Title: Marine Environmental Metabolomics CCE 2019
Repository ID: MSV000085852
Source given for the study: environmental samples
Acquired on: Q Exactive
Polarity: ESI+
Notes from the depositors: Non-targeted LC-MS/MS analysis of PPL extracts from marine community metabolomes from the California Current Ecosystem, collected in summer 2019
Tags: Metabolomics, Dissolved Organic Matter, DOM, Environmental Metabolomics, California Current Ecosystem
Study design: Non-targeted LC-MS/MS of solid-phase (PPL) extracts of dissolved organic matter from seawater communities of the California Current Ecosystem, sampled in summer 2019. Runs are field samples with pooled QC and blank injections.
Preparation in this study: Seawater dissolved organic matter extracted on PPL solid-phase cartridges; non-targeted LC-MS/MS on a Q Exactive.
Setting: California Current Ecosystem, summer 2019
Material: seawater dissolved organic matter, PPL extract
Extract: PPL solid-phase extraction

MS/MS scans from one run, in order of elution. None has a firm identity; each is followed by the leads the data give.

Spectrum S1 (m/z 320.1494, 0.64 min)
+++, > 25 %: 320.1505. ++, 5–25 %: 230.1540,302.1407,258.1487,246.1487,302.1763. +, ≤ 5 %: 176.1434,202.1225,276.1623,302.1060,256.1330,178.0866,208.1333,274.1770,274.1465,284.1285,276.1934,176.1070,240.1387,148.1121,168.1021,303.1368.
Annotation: Likely formula C17H21NO5 ([M+H]+, ion C17H22NO5+). A better scan would help confirm this. Estimated probability 0.79.
Peaks: m/z 148.1121 C10H14N+; m/z 168.1021 C9H14NO2+; m/z 176.1070 C11H14NO+; m/z 176.1434 C12H18N+; m/z 178.0866 C10H12NO2+; m/z 202.1225 C13H16NO+; m/z 208.1333 C12H18NO2+; m/z 230.1540 C15H20NO+; m/z 240.1387 C16H18NO+; m/z 246.1487 C15H20NO2+; m/z 256.1330 C16H18NO2+; m/z 258.1487 C16H20NO2+; m/z 284.1285 C17H18NO3+; m/z 320.1505 C17H22NO5+ precursor

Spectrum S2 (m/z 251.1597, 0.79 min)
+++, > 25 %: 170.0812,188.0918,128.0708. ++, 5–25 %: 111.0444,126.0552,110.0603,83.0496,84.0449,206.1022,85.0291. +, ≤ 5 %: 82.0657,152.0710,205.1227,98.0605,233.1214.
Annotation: Likely formula C10H19NO5 ([M+NH4]+, ion C10H23N2O5+). Estimated probability 0.80.
Peaks: m/z 82.0657 C5H8N+; m/z 83.0496 C5H7O+; m/z 84.0449 C4H6NO+; m/z 85.0291 C4H5O2+; m/z 110.0603 C6H8NO+; m/z 111.0444 C6H7O2+; m/z 126.0552 C6H8NO2+; m/z 128.0708 C6H10NO2+; m/z 152.0710 C8H10NO2+; m/z 170.0812 C8H12NO3+; m/z 188.0918 C8H14NO4+; m/z 206.1022 C8H16NO5+

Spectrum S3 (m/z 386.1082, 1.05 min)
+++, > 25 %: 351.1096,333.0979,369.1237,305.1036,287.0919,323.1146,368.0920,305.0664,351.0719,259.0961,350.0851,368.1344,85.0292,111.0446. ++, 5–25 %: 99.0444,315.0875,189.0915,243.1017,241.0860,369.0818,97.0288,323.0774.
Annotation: Ion formula C16H20NO10+; adduct and structure open.

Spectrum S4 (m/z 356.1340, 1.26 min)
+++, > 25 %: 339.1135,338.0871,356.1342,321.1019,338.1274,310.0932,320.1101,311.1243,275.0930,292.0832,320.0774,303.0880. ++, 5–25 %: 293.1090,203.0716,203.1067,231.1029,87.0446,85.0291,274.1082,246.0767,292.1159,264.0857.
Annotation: Best ion formula, uncertain: C16H22NO8+. Estimated probability 0.53.
Peaks: m/z 85.0291 C4H5O2+; m/z 87.0446 C4H7O2+; m/z 203.0716 C12H11O3+; m/z 203.1067 C13H15O2+; m/z 231.1029 C14H15O3+; m/z 246.0767 C13H12NO4+; m/z 274.1082 C15H16NO4+; m/z 275.0930 C15H15O5+; m/z 292.0832 C14H14NO6+; m/z 303.0880 C16H15O6+; m/z 310.0932 C14H16NO7+; m/z 356.1342 C16H22NO8+ precursor

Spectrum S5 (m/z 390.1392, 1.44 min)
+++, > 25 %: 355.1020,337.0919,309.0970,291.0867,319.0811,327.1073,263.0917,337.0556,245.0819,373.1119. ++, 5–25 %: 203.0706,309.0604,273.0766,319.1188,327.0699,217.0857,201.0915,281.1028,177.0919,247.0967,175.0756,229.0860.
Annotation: Likely formula C16H20O10 ([M+NH4]+, ion C16H24NO10+). Estimated probability 0.96.
Peaks: m/z 175.0756 C11H11O2+; m/z 177.0919 C11H13O2+; m/z 201.0915 C13H13O2+; m/z 203.0706 C12H11O3+; m/z 217.0857 C13H13O3+; m/z 229.0860 C14H13O3+; m/z 245.0819 C14H13O4+; m/z 247.0967 C14H15O4+; m/z 263.0917 C14H15O5+; m/z 273.0766 C15H13O5+; m/z 281.1028 C14H17O6+; m/z 291.0867 C15H15O6+; m/z 309.0604 C14H13O8+; m/z 309.0970 C15H17O7+; m/z 319.0811 C16H15O7+; m/z 327.1073 C15H19O8+; m/z 337.0919 C16H17O8+

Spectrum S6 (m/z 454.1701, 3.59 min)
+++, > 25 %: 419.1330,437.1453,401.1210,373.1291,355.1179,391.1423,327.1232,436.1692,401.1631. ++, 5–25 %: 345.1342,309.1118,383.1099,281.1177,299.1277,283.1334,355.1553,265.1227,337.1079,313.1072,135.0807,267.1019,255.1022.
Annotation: Best ion formula, uncertain: C21H28NO10+. This ion alone may not settle the call. Estimated probability 0.75.
Peaks: m/z 135.0807 C9H11O+; m/z 255.1022 C16H15O3+; m/z 265.1227 C18H17O2+; m/z 281.1177 C18H17O3+; m/z 283.1334 C18H19O3+; m/z 299.1277 C18H19O4+; m/z 313.1072 C18H17O5+; m/z 327.1232 C19H19O5+; m/z 337.1079 C20H17O5+; m/z 345.1342 C19H21O6+; m/z 355.1179 C20H19O6+; m/z 373.1291 C20H21O7+; m/z 437.1453 C21H25O10+

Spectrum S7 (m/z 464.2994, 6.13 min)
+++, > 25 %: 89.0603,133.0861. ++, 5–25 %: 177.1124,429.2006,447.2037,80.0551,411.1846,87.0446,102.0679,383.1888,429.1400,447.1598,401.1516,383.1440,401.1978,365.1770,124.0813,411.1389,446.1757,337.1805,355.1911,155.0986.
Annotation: Low-mass fragments fit 133.0861 C6H13O3+, 89.0603 C4H9O2+, 87.0446 C4H7O2+. Tentative formulas, best first: C26H42NO6+, score 0.08. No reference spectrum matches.

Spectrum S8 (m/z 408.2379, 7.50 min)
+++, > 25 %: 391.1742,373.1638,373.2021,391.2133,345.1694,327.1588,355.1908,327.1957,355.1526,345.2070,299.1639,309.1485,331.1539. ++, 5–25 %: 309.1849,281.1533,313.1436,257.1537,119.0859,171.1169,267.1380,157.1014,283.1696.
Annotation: Likely formula C22H30O6 ([M+NH4]+, ion C22H34NO6+). Estimated probability 0.92.
Peaks: m/z 119.0859 C9H11+; m/z 171.1169 C13H15+; m/z 257.1537 C17H21O2+; m/z 283.1696 C19H23O2+; m/z 309.1485 C20H21O3+; m/z 309.1849 C21H25O2+; m/z 313.1436 C19H21O4+; m/z 327.1957 C21H27O3+; m/z 331.1539 C19H23O5+; m/z 345.1694 C20H25O5+; m/z 345.2070 C21H29O4+; m/z 355.1908 C22H27O4+; m/z 373.2021 C22H29O5+; m/z 391.2133 C22H31O6+

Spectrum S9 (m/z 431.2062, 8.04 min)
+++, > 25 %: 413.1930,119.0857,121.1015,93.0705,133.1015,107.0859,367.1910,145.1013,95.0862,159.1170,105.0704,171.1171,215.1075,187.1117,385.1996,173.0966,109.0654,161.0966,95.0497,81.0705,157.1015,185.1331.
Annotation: Neutral losses: CH2O2 + H2O to 367.1910. Low-mass fragments fit 171.1171 C13H15+, 159.1170 C12H15+, 133.1015 C10H13+, 121.1015 C9H13+, 119.0857 C9H11+, 109.0654 C7H9O+, 107.0859 C8H11+, 105.0704 C8H9+, 95.0862 C7H11+, 95.0497 C6H7O+, 93.0705 C7H9+, 81.0705 C6H9+. No formula scored well. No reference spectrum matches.

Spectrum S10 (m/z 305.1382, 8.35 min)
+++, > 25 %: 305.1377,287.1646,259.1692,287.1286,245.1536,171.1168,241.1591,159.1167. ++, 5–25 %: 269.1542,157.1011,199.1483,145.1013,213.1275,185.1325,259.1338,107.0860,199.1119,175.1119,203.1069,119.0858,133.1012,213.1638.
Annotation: Ion formula C17H21O5+; adduct and structure open. Estimated probability 0.99.
Peaks: m/z 107.0860 C8H11+; m/z 119.0858 C9H11+; m/z 133.1012 C10H13+; m/z 159.1167 C12H15+; m/z 171.1168 C13H15+; m/z 175.1119 C12H15O+; m/z 185.1325 C14H17+; m/z 199.1119 C14H15O+; m/z 199.1483 C15H19+; m/z 203.1069 C13H15O2+; m/z 213.1275 C15H17O+; m/z 259.1338 C16H19O3+; m/z 287.1286 C17H19O4+; m/z 305.1377 C17H21O5+ precursor

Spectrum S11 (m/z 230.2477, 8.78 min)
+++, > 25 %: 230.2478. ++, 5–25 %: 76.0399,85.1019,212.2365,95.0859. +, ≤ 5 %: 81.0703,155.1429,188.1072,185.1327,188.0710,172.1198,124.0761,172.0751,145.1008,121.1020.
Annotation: Best ion formula, uncertain: C14H32NO+.

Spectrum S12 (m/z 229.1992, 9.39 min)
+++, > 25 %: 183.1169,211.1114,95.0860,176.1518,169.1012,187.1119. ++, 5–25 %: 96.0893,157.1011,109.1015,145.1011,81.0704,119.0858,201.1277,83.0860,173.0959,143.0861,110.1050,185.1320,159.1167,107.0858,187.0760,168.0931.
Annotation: Ion formula C13H26NO2+; adduct and structure open. The selected precursor is its M+1 isotope peak.

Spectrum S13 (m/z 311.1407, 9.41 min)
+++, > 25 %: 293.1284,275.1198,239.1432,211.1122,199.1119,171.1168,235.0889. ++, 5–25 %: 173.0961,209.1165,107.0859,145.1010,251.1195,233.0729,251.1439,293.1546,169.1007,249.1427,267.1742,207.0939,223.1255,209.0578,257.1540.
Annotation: Best ion formula, uncertain: C17H24ClO3+. Estimated probability 0.51.
Peaks: m/z 107.0859 C8H11+; m/z 169.1007 C13H13+; m/z 171.1168 C13H15+; m/z 199.1119 C14H15O+; m/z 207.0939 C13H16Cl+; m/z 211.1122 C15H15O+; m/z 223.1255 C14H20Cl+; m/z 233.0729 C14H14ClO+; m/z 235.0889 C14H16ClO+; m/z 239.1432 C17H19O+; m/z 251.1195 C15H20ClO+; m/z 257.1540 C17H21O2+; m/z 275.1198 C17H20ClO+

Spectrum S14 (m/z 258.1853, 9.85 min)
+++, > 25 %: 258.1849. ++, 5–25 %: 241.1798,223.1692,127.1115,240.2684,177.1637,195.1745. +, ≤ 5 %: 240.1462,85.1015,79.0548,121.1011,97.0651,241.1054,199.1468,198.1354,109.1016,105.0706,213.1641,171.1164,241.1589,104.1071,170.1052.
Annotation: Neutral losses: NH3 to 241.1589, CH3NO to 213.1641. Low-mass fragments fit 121.1011 C9H13+, 109.1016 C8H13+, 105.0706 C8H9+, 97.0651 C6H9O+, 85.1015 C6H13+, 79.0548 C6H7+. No formula scored well. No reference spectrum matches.

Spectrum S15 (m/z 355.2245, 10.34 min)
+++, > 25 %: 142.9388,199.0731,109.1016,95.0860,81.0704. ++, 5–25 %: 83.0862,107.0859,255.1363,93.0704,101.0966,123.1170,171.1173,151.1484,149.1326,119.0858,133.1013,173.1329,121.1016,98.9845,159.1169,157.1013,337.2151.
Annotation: Best ion formula, uncertain: C21H32NaO3+. This ion alone may not settle the call. Estimated probability 0.58.
Peaks: m/z 81.0704 C6H9+; m/z 83.0862 C6H11+; m/z 93.0704 C7H9+; m/z 95.0860 C7H11+; m/z 101.0966 C6H13O+; m/z 107.0859 C8H11+; m/z 109.1016 C8H13+; m/z 119.0858 C9H11+; m/z 121.1016 C9H13+; m/z 123.1170 C9H15+; m/z 133.1013 C10H13+; m/z 149.1326 C11H17+; m/z 151.1484 C11H19+; m/z 159.1169 C12H15+; m/z 171.1173 C13H15+; m/z 173.1329 C13H17+; m/z 199.0731 C11H12NaO2+; m/z 255.1363 C15H20NaO2+; m/z 337.2151 C21H30NaO2+

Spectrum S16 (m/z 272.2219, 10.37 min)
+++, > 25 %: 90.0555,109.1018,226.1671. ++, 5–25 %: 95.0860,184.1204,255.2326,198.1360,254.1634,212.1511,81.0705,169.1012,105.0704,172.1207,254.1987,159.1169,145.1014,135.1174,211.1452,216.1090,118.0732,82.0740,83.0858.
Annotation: [M+H]+ of C15H29NO3; a weak lead is 2-(dodecanoylamino)propanoic acid, CCCCCCCCCCCC(=O)NC(C)C(=O)O or something close to it. Estimated probability 0.53.
Peaks: m/z 81.0705 C6H9+; m/z 83.0858 C6H11+; m/z 90.0555 C3H8NO2+; m/z 95.0860 C7H11+; m/z 105.0704 C8H9+; m/z 109.1018 C8H13+; m/z 135.1174 C10H15+; m/z 159.1169 C12H15+
Structure candidates for C15H29NO3 [M+H]+, most likely first: 2-(dodecanoylamino)propanoic acid, CCCCCCCCCCCC(=O)NC(C)C(=O)O (0.41); N-Dodecanoyl-N-methylglycine, CCCCCCCCCCCC(=O)N(C)CC(=O)O (0.06); not listed (0.53)

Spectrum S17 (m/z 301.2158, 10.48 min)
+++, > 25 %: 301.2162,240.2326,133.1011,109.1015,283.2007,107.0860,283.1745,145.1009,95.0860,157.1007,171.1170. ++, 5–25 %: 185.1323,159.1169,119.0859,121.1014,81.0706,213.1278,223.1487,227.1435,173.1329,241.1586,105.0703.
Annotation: Ion formula C20H29O2+; adduct and structure open. Estimated probability 0.99.
Peaks: m/z 81.0706 C6H9+; m/z 95.0860 C7H11+; m/z 105.0703 C8H9+; m/z 107.0860 C8H11+; m/z 109.1015 C8H13+; m/z 119.0859 C9H11+; m/z 121.1014 C9H13+; m/z 133.1011 C10H13+; m/z 159.1169 C12H15+; m/z 171.1170 C13H15+; m/z 173.1329 C13H17+; m/z 185.1323 C14H17+; m/z 213.1278 C15H17O+; m/z 223.1487 C17H19+; m/z 227.1435 C16H19O+; m/z 241.1586 C17H21O+; m/z 301.2162 C20H29O2+ precursor

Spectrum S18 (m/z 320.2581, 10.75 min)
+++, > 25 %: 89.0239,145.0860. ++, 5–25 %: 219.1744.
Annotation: Best ion formula, uncertain: C20H34NO2+. Some main peaks are unassigned, so the spectrum may be mixed.

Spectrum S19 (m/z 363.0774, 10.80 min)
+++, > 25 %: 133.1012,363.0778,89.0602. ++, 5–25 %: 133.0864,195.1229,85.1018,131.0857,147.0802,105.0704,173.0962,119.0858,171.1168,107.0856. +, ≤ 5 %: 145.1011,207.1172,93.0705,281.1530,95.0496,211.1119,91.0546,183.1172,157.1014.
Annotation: Low-mass fragments fit 133.1012 C10H13+, 133.0864 C6H13O3+, 131.0857 C10H11+, 119.0858 C9H11+, 107.0856 C8H11+, 105.0704 C8H9+, 89.0602 C4H9O2+, 85.1018 C6H13+. Tentative formulas, best first: C14H20ClN2O5S+, score 0.12. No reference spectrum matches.

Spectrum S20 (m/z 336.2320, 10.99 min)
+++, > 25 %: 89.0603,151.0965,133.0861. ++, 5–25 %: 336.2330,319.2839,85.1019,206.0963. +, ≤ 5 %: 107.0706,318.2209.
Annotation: Low-mass fragments fit 133.0861 C6H13O3+, 89.0603 C4H9O2+, 85.1019 C6H13+. No formula scored well. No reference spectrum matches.

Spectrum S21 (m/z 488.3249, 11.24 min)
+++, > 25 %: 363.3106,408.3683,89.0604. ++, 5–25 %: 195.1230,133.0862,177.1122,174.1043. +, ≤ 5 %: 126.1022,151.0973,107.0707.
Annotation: Neutral losses: SO3 to 408.3683. Low-mass fragments fit 133.0862 C6H13O3+, 89.0604 C4H9O2+. No formula scored well. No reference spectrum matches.

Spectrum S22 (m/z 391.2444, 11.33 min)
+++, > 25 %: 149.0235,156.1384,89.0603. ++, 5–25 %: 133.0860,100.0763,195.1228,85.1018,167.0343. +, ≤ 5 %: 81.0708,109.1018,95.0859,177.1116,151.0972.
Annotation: Low-mass fragments fit 156.1384 C9H18NO+, 133.0860 C6H13O3+, 100.0763 C5H10NO+, 89.0603 C4H9O2+, 85.1018 C6H13+. No formula scored well. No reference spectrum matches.
